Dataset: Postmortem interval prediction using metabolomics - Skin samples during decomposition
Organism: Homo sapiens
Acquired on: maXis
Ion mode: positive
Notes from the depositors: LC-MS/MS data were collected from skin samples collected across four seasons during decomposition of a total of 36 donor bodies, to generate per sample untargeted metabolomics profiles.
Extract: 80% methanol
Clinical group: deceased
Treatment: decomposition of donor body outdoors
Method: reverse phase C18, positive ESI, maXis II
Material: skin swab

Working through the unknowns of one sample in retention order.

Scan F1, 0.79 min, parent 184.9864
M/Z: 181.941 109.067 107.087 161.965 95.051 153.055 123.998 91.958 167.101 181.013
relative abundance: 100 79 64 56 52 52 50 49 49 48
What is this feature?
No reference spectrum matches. No confident formula.

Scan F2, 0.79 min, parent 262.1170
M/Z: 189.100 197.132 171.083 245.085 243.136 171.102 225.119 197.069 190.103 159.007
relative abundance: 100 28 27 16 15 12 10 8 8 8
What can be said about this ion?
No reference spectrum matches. Candidate ion formulas, none certain: C11H21NO4P+ (58% of fragment height).

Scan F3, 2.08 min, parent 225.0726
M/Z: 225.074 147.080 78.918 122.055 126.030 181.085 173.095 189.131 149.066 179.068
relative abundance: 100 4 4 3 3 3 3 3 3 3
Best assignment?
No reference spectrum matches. No confident formula. Losses from the precursor: CO2 to 181.085, CH2O2 to 179.068.

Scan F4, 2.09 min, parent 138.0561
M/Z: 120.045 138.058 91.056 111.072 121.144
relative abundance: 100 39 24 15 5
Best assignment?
Best ion formula, uncertain: C7H8NO2+. A better scan would help confirm this.
Annotated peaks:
  120.045 = C7H6NO+

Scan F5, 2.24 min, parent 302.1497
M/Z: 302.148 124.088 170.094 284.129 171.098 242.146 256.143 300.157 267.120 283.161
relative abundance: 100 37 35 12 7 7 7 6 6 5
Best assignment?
Likely formula C16H19N3O3 ([M+H]+, ion C16H20N3O3+).
Annotated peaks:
  124.088 = C6H10N3+
  256.143 = C15H18N3O+
  302.148 = C16H20N3O3+ precursor

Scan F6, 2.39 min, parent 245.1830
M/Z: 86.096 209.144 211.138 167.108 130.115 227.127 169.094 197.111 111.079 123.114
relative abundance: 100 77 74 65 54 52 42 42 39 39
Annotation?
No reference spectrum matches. No confident formula. Low-mass fragments fit 86.096 C5H12N+. Often a marker: 86.096 (leucine or isoleucine immonium); isomers are possible.

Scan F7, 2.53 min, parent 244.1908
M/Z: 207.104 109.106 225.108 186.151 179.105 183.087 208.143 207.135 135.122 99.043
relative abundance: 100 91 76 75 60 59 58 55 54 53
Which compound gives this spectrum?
Best ion formula, uncertain: C13H26NO3+. A better scan would help confirm this. Much of the strong signal is not assigned to this ion.

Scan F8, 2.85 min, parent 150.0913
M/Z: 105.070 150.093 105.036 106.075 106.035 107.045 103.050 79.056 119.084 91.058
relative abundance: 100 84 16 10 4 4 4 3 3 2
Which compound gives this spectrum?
Best ion formula, uncertain: C9H12NO+. A better scan would help confirm this.
Annotated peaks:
  105.070 = C8H9+
  150.093 = C9H12NO+ precursor

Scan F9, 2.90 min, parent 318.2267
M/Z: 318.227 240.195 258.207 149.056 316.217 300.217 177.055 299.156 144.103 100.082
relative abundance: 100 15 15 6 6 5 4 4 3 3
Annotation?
Ion formula C16H32NO5+; adduct and structure open. A better scan would help confirm this.

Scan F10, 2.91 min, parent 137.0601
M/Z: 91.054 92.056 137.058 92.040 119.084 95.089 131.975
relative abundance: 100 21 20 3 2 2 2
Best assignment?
Likely formula C8H8O2 ([M+H]+, ion C8H9O2+). A better scan would help confirm this.
Annotated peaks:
  91.054 = C7H7+
  137.058 = C8H9O2+ precursor
Ranked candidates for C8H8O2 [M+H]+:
  Phenylacetic acid, O=C(O)Cc1ccccc1 0.39
  something else 0.61

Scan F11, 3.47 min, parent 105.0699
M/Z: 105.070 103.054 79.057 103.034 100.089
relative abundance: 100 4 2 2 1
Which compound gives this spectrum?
Best ion formula, uncertain: C8H9+. A better scan would help confirm this.

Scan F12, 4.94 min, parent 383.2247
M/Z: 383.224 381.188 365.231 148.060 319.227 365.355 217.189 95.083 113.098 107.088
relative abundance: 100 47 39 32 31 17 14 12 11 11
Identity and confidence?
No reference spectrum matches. No confident formula. Low-mass fragments fit 113.098 C7H13O+.

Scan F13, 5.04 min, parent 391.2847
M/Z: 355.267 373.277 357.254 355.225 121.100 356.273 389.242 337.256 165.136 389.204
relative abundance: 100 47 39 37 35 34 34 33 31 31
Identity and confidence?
Best ion formula, uncertain: C24H39O4+. Much of the strong signal is not assigned to this ion.

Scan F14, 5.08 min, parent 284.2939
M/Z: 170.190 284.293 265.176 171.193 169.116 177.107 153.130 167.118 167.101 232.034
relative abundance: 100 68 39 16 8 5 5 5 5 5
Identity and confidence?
Best ion formula, uncertain: C18H38NO+.
Annotated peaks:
  170.190 = C11H24N+
  284.293 = C18H38NO+ precursor

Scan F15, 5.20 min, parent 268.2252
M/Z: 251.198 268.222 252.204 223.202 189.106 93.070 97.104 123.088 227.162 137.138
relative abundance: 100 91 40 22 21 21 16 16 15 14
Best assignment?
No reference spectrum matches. No confident formula. Losses from the precursor: NH3 to 251.198. Low-mass fragments fit 93.070 C7H9+.

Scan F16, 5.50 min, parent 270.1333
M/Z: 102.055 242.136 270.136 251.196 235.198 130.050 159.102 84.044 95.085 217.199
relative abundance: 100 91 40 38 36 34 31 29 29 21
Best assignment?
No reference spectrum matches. No confident formula. Low-mass fragments fit 102.055 C4H8NO2+.

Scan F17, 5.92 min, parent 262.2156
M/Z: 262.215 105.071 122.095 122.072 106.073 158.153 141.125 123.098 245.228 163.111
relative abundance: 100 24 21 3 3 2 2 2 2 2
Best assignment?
Best ion formula, uncertain: C17H28NO+. A better scan would help confirm this.
Annotated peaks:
  105.071 = C8H9+
  122.095 = C8H12N+
  158.153 = C9H20NO+
  163.111 = C11H15O+
  262.215 = C17H28NO+ precursor
Ranked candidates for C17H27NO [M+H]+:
  N-(2-phenylethyl)nonanamide, CCCCCCCCC(=O)NCCc1ccccc1 (in silico) 0.13
  something else 0.87

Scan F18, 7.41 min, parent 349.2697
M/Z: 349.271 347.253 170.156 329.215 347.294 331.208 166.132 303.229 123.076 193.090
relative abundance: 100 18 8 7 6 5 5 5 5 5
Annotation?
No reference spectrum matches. No confident formula. Losses from the precursor: C2H6O to 303.229. Low-mass fragments fit 170.156 C10H20NO+.

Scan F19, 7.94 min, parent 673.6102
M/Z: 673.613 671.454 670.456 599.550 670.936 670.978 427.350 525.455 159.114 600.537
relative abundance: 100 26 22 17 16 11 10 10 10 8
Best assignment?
Best ion formula, uncertain: C44H81O4+. This ion alone may not settle the call.

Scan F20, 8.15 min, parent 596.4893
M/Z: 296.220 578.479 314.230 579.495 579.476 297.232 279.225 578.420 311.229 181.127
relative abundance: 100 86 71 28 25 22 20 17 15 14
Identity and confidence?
Best ion formula, uncertain: C35H66NO6+.
Annotated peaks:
  296.220 = C17H30NO3+
  314.230 = C17H32NO4+
  578.479 = C35H64NO5+

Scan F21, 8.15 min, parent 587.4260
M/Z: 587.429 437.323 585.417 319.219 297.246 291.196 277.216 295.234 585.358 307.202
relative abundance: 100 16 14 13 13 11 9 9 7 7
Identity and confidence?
Best ion formula, uncertain: C34H60NaO6+. This ion alone may not settle the call.

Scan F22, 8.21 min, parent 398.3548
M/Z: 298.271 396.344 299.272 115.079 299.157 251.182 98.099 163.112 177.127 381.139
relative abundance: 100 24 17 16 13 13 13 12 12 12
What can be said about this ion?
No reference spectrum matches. No confident formula.

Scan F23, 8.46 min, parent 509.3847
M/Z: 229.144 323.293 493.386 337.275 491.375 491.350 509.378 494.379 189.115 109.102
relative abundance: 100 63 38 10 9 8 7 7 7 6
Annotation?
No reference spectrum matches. Candidate ion formulas, none certain: C31H49N4O2+ (78% of fragment height). Low-mass fragments fit 109.102 C8H13+.

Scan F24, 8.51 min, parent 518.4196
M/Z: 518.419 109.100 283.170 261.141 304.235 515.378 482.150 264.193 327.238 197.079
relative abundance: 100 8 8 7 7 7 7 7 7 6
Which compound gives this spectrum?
Best ion formula, uncertain: C30H57NNaO4+. This ion alone may not settle the call.

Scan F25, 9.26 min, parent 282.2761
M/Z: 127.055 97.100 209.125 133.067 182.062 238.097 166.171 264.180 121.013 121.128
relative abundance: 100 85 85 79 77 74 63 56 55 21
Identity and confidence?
Best ion formula, uncertain: C18H36NO+. A better scan would help confirm this.

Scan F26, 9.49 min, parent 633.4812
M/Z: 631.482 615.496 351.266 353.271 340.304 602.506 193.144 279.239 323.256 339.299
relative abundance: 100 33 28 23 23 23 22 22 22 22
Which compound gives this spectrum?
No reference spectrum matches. No confident formula.

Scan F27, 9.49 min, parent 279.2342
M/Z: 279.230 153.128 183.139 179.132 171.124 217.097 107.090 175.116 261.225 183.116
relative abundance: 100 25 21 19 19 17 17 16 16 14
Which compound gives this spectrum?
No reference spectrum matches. No confident formula. Losses from the precursor: H2O to 261.225.
